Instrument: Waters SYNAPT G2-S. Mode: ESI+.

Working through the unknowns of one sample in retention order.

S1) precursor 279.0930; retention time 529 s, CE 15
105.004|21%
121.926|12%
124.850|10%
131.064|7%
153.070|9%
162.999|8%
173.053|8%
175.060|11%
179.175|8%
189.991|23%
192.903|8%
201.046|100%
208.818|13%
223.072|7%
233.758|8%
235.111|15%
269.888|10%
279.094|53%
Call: Tentatively Triphenylphosphine oxide, O=P(c1ccccc1)(c1ccccc1)c1ccccc1 (C18H15OP, [M+H]+).

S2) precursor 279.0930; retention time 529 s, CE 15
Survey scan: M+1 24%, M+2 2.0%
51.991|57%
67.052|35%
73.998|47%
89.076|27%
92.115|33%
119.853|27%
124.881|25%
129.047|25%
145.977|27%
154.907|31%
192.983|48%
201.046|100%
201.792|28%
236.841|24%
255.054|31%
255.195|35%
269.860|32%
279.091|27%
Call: The ion is C18H16OP+. A better scan would help confirm this. Some main peaks are unassigned, so the spectrum may be mixed.

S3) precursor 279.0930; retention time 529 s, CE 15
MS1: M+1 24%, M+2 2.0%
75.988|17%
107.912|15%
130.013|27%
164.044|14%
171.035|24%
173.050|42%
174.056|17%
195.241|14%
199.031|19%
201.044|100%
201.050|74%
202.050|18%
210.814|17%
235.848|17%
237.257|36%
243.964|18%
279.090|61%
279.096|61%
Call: Tentatively Triphenylphosphine oxide, O=P(c1ccccc1)(c1ccccc1)c1ccccc1 (C18H15OP, [M+H]+).

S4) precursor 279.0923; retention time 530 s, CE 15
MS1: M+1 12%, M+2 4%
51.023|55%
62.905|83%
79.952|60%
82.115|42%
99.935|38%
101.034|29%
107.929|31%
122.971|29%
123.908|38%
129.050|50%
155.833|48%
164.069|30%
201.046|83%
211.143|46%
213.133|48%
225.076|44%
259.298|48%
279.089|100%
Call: The ion is C18H16OP+. A better scan would help confirm this. Some main peaks are unassigned, so the spectrum may be mixed.

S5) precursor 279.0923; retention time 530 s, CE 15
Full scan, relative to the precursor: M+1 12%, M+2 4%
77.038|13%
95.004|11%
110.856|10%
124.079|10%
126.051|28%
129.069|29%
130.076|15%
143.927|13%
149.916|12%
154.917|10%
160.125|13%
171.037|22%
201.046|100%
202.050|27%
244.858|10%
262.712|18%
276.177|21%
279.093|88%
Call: Tentatively Triphenylphosphine oxide, O=P(c1ccccc1)(c1ccccc1)c1ccccc1 (C18H15OP, [M+H]+).

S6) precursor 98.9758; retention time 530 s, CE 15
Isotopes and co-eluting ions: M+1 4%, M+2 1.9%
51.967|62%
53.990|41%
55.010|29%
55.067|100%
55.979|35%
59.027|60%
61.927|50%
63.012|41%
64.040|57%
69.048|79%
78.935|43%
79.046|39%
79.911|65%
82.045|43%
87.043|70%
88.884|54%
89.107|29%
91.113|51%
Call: No formula scored well. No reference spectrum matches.

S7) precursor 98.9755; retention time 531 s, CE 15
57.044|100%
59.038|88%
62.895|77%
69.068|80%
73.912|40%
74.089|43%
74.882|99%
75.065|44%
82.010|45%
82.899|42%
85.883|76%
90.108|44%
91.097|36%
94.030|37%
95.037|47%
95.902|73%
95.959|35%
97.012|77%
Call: No formula scored well. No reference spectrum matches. The spectrum may be mixed.

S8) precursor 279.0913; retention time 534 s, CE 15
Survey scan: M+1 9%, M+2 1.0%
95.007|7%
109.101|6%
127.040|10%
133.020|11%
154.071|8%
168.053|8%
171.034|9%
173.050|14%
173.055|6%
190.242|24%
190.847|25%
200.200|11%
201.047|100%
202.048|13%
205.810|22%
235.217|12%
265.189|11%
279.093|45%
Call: Tentatively Triphenylphosphine oxide, O=P(c1ccccc1)(c1ccccc1)c1ccccc1 (C18H15OP, [M+H]+). (p = 0.62).
Peak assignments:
- 201.047 C12H10OP+ (loss of C6H6)
- 279.093 C18H16OP+ (precursor)
Ranked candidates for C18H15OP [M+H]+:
- Triphenylphosphine oxide, O=P(c1ccccc1)(c1ccccc1)c1ccccc1: 62%
- not listed: 38%

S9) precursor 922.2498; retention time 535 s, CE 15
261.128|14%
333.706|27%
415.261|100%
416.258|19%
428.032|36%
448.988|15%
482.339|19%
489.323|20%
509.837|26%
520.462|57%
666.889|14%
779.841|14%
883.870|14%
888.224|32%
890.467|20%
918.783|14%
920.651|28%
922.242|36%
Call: Ion formula probably C31H55N7O17P3S+. (p = 0.52) The spectrum may be mixed.
Ranked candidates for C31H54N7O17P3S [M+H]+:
- decanoyl-CoA, CCCCCCCCCC(=O)SCCNC(=O)CCNC(=O)C(O)C(C)(C)COP(=O)(O)OP(=O)(O)OCC1OC(n2cnc3c(N)ncnc32)C(O)C1OP(=O)(O)O: 50%
- not listed: 50%

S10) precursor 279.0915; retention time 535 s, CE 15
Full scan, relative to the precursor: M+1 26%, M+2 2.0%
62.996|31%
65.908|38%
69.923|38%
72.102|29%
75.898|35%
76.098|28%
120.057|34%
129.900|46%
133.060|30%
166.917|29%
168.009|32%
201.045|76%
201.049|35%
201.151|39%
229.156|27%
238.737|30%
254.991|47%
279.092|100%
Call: The ion is C18H16OP+. A better scan would help confirm this. Some main peaks are unassigned, so the spectrum may be mixed.

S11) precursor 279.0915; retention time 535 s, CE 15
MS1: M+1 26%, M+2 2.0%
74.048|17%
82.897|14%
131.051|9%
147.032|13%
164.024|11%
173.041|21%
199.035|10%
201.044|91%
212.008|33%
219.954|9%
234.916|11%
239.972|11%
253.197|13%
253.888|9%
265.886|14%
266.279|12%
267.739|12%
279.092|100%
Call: Tentatively Triphenylphosphine oxide, O=P(c1ccccc1)(c1ccccc1)c1ccccc1 (C18H15OP, [M+H]+).

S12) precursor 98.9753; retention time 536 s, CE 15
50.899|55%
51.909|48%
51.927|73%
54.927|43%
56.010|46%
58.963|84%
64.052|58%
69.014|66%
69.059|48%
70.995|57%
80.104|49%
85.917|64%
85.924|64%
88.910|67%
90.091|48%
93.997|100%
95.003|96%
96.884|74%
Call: No formula scored well. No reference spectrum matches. The spectrum may be mixed.

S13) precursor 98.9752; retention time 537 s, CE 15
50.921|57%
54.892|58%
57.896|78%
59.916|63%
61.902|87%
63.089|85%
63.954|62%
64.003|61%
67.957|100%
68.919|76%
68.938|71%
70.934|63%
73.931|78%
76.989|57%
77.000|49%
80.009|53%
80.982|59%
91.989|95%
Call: No formula scored well. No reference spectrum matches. The spectrum may be mixed.

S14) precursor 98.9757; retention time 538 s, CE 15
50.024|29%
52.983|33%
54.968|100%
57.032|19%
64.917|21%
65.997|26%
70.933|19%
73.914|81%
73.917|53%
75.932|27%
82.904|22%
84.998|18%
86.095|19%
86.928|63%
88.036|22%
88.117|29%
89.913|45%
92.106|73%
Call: No formula scored well. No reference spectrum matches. The spectrum may be mixed.

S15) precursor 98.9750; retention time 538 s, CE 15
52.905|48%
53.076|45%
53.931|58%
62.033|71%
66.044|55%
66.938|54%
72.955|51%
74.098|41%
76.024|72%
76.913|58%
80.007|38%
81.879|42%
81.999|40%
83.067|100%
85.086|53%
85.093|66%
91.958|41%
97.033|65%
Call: No formula scored well. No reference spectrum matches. The spectrum may be mixed.

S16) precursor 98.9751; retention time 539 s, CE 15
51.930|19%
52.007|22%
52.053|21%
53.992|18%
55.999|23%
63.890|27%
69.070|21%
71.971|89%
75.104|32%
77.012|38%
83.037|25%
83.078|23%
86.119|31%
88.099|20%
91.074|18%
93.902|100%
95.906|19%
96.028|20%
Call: No formula scored well. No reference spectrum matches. The spectrum may be mixed.

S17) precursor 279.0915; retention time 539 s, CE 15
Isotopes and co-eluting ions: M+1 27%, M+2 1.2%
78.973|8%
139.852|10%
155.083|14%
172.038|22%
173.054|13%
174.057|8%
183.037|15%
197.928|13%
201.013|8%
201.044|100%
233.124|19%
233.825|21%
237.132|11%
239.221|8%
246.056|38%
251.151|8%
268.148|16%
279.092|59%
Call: [M+H]+ of C18H15OP, probably Triphenylphosphine oxide, O=P(c1ccccc1)(c1ccccc1)c1ccccc1. (p = 0.85).
Peak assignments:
- 201.044 C12H10OP+ (piece *P(=O)(c1ccccc1)c1ccccc1)
- 279.092 C18H16OP+ (precursor)
Ranked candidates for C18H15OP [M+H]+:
- Triphenylphosphine oxide, O=P(c1ccccc1)(c1ccccc1)c1ccccc1: 85%
- not listed: 15%

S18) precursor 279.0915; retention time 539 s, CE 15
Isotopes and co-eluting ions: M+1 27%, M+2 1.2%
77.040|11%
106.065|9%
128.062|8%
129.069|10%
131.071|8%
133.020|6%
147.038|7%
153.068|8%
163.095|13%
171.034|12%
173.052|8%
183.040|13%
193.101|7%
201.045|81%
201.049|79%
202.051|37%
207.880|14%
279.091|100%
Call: The ion is C18H16OP+. A better scan would help confirm this.

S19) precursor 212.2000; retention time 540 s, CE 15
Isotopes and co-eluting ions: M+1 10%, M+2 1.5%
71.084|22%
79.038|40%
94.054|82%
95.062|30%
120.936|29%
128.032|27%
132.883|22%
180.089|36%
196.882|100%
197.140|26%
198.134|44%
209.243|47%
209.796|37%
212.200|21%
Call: No formula scored well. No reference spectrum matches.

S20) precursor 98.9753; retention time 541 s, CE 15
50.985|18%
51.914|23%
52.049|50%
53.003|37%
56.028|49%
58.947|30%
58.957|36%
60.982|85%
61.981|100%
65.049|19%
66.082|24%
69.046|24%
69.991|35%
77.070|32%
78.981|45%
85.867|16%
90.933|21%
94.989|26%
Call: No formula scored well. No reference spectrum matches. The spectrum may be mixed.

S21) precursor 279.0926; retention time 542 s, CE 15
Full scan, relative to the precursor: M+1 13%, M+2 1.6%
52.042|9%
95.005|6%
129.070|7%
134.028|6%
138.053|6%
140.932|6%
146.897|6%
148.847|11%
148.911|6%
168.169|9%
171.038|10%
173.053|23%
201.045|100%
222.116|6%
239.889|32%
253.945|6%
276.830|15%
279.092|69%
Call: Tentatively Triphenylphosphine oxide, O=P(c1ccccc1)(c1ccccc1)c1ccccc1 (C18H15OP, [M+H]+). Likely class: Benzene and substituted derivatives. (p = 0.62).
Peak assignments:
- 201.045 C12H10OP+ (loss of C6H6)
- 279.092 C18H16OP+ (precursor)
Ranked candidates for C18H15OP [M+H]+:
- Triphenylphosphine oxide, O=P(c1ccccc1)(c1ccccc1)c1ccccc1: 62%
- not listed: 38%

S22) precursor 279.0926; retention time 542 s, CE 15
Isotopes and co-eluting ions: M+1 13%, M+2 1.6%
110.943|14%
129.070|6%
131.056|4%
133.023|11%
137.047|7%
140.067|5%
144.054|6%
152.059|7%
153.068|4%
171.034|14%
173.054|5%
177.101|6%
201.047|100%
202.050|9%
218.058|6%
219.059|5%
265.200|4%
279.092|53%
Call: Tentatively Triphenylphosphine oxide, O=P(c1ccccc1)(c1ccccc1)c1ccccc1 (C18H15OP, [M+H]+). (p = 0.62).
Peak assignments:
- 201.047 C12H10OP+ (loss of C6H6)
- 279.092 C18H16OP+ (precursor)
Ranked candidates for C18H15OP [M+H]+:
- Triphenylphosphine oxide, O=P(c1ccccc1)(c1ccccc1)c1ccccc1: 62%
- not listed: 38%

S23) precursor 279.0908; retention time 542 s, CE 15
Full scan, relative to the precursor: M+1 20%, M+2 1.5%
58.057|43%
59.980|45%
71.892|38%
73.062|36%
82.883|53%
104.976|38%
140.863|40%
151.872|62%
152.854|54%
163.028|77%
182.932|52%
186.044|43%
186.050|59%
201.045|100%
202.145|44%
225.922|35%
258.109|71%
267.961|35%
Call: The ion is C18H16OP+. A better scan would help confirm this. Some main peaks are unassigned, so the spectrum may be mixed.

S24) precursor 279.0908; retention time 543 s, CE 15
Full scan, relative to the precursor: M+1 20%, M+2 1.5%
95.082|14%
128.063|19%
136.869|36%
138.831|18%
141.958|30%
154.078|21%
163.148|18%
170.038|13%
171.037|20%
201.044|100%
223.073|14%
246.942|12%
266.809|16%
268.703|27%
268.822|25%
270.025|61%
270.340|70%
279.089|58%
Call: The ion is C18H16OP+. A better scan would help confirm this. Some main peaks are unassigned, so the spectrum may be mixed.

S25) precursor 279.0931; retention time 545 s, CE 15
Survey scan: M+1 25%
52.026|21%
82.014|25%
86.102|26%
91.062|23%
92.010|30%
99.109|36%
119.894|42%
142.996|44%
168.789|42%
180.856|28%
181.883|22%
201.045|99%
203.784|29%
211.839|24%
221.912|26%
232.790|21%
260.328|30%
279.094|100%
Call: The ion is C18H16OP+. A better scan would help confirm this. Some main peaks are unassigned, so the spectrum may be mixed.
